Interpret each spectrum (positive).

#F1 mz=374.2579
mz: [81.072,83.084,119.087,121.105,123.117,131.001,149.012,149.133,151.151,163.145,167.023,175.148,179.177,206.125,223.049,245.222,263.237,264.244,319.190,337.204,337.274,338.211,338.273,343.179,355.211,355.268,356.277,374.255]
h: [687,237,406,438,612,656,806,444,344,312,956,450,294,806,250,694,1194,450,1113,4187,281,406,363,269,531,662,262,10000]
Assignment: Low-mass fragments fit 149.133 C11H17+, 123.117 C9H15+, 83.084 C6H11+. Retention 9.1 min.

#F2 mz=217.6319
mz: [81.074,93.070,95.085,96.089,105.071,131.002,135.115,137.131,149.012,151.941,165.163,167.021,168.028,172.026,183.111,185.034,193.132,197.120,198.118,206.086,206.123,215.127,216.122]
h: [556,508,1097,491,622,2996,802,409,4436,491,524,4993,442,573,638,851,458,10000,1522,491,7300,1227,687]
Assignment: Unassigned. Retention 9.1 min.

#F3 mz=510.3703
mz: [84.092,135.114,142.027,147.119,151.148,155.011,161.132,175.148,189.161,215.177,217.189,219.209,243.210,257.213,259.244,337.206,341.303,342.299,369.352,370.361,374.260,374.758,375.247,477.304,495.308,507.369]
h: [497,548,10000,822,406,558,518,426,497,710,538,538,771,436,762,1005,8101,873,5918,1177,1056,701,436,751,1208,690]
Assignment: [M+H]+ of C29H52NO4P; a weak lead is CC(C)CCCC(C)C1CCC2C3CC=C4CC(OP(=O)(O)OCCN)CCC4(C)C3CCC12C or something close to it. Likely class: Steroids and steroid derivatives. Retention 9.1 min.
Assigned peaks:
369.352: C27H45+
243.210: C18H27+
175.148: C13H19+
161.132: C12H17+
151.148: C11H19+
142.027: C2H9NO4P+
Ranked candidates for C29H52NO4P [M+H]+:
CC(C)CCCC(C)C1CCC2C3CC=C4CC(OP(=O)(O)OCCN)CCC4(C)C3CCC12C: 0.15
not listed: 0.85

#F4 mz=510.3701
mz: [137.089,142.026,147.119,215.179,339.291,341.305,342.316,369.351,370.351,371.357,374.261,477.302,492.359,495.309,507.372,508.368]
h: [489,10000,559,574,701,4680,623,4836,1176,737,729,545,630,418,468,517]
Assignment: [M+H]+ of C29H52NO4P; a weak lead is CC(C)CCCC(C)C1CCC2C3CC=C4CC(OP(=O)(O)OCCN)CCC4(C)C3CCC12C or something close to it. Likely class: Steroids and steroid derivatives. Retention 9.2 min.
Assigned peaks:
492.359: C29H51NO3P+
369.351: C27H45+
342.316: C24H40N+
215.179: C16H23+
142.026: C2H9NO4P+
Ranked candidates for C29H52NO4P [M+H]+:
CC(C)CCCC(C)C1CCC2C3CC=C4CC(OP(=O)(O)OCCN)CCC4(C)C3CCC12C: 0.15
not listed: 0.85

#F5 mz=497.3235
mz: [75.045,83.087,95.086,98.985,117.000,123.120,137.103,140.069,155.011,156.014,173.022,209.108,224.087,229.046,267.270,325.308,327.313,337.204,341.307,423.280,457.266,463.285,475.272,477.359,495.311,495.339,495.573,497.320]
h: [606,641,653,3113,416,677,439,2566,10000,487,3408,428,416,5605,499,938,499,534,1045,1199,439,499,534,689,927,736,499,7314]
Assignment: Tentatively the lipid LPG O-18:1 (C24H49O8P, [M+H]+). Retention 9.2 min.
Assigned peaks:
497.320: C24H50O8P+ (precursor)
463.285: C23H44O7P+
341.307: C21H41O3+
325.308: C21H41O2+
267.270: C18H35O+
229.046: C6H14O7P+
173.022: C3H10O6P+
155.011: C3H8O5P+
98.985: H4O4P+
95.086: C7H11+

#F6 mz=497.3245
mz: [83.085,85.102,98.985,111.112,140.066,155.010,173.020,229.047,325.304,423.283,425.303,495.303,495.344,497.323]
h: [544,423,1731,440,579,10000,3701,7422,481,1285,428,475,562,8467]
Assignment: Likely the lipid LPG O-18:1 (C24H49O8P, [M+H]+). Retention 9.3 min.
Assigned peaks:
497.323: C24H50O8P+ (precursor)
425.303: C21H46O6P+
229.047: C6H14O7P+
173.020: C3H10O6P+
155.010: C3H8O5P+
98.985: H4O4P+
85.102: C6H13+
83.085: C6H11+

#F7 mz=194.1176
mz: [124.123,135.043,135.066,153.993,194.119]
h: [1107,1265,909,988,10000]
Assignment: Composition C11H16NO2+; not identified further. This scan alone may not settle the call. Retention 9.3 min.

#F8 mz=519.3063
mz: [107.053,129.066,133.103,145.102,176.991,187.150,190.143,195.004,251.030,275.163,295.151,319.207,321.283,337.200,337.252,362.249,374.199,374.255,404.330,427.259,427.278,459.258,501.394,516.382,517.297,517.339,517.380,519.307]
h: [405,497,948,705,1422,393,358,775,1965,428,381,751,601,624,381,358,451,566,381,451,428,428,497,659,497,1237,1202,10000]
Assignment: Composition C24H49NaO8P+; not identified further. This ion alone may not settle the call. Retention 9.3 min.

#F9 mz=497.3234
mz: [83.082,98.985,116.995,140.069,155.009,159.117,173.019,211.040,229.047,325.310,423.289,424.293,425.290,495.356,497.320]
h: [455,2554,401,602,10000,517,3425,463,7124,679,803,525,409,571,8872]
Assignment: Likely the lipid LPG O-18:1 (C24H49O8P, [M+H]+). Retention 9.3 min.
Assigned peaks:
497.320: C24H50O8P+ (precursor)
423.289: C21H44O6P+
325.310: C21H41O2+
229.047: C6H14O7P+
159.117: C12H15+
155.009: C3H8O5P+
98.985: H4O4P+

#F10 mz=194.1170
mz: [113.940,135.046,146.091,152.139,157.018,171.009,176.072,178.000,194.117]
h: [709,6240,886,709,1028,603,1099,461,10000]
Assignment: Ion formula probably C11H16NO2+. Retention 9.3 min.

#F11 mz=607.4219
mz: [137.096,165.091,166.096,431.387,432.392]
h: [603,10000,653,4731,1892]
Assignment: Ion C35H59O8+, likely [M+H]+ of C35H58O8; structure open. Likely class: Prenol lipids. Retention 9.3 min.
Assigned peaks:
431.387: C29H51O2+
165.091: C10H13O2+
137.096: C9H13O+
Ranked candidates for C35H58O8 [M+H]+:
Cc1c(C)c2c(c(C)c1OC1OC(C(=O)O)C(O)C(O)C1O)CCC(C)(CCCC(C)CCCC(C)CCCC(C)C)O2 (in silico): 0.20
not listed: 0.80

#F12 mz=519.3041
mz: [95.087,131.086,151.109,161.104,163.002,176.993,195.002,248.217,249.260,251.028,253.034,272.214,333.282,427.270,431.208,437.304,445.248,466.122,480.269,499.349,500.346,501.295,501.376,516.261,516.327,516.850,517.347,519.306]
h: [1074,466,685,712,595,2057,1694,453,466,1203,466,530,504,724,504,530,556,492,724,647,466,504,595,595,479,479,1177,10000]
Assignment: Mass differences fit H2O to 501.295. Low-mass fragments fit 131.086 C10H11+. Retention 9.3 min.

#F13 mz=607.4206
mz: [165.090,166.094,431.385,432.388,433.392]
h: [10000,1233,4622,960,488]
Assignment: Ion C35H59O8+, likely [M+H]+ of C35H58O8; structure open. This scan alone may not settle the call. Retention 9.3 min.
Assigned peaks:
165.090: C10H13O2+

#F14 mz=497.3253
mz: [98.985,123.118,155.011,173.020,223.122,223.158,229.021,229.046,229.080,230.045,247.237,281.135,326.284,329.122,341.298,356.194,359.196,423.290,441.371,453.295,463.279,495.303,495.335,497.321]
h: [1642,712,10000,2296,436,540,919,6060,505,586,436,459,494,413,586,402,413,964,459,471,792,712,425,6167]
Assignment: Likely the lipid LPG O-18:1 (C24H49O8P, [M+H]+). Retention 9.3 min.
Assigned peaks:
497.321: C24H50O8P+ (precursor)
463.279: C23H44O7P+
453.295: C22H46O7P+
423.290: C21H44O6P+
229.046: C6H14O7P+
173.020: C3H10O6P+
155.011: C3H8O5P+
123.118: C9H15+
98.985: H4O4P+

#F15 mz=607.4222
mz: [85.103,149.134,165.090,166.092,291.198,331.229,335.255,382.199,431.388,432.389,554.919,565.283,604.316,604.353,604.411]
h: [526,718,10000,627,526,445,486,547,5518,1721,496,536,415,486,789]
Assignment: Ion formula probably C35H59O8+. Retention 9.3 min.
Assigned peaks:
431.388: C29H51O2+
331.229: C21H31O3+
165.090: C10H13O2+

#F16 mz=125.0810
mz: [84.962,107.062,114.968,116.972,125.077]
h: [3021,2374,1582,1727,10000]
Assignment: Ion formula probably C5H9N4+. This scan alone may not settle the call. Retention 9.4 min.

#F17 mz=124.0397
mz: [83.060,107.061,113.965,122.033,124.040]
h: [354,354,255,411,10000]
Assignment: Ion formula probably C6H6NO2+. Retention 9.4 min.

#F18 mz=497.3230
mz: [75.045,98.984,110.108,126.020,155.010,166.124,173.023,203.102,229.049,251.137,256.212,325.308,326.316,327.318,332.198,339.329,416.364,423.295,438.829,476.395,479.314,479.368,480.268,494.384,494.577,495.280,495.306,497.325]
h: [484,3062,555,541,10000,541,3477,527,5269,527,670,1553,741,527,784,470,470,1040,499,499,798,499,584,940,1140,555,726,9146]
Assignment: Tentatively the lipid LPG O-18:1 (C24H49O8P, [M+H]+). This scan alone may not settle the call. Retention 9.4 min.
Assigned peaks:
497.325: C24H50O8P+ (precursor)
479.314: C24H48O7P+
325.308: C21H41O2+
155.010: C3H8O5P+
98.984: H4O4P+
75.045: C3H7O2+

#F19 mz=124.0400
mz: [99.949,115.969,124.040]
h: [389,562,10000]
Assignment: Ion formula probably C6H6NO2+. This scan alone may not settle the call. Retention 9.4 min.

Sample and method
Source: Mus musculus
Mass spectrometer: maXis
Preparation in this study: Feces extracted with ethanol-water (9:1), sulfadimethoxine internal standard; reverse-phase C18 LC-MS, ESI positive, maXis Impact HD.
Material: feces
Extract: ethanol-water (9:1)
Method: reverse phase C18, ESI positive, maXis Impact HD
Strain: FVB
Time: 5 months
Health: NASH driven HCC, TGFbRflox/flox
Treatment: high-fat diet
Antibiotics: none
Title: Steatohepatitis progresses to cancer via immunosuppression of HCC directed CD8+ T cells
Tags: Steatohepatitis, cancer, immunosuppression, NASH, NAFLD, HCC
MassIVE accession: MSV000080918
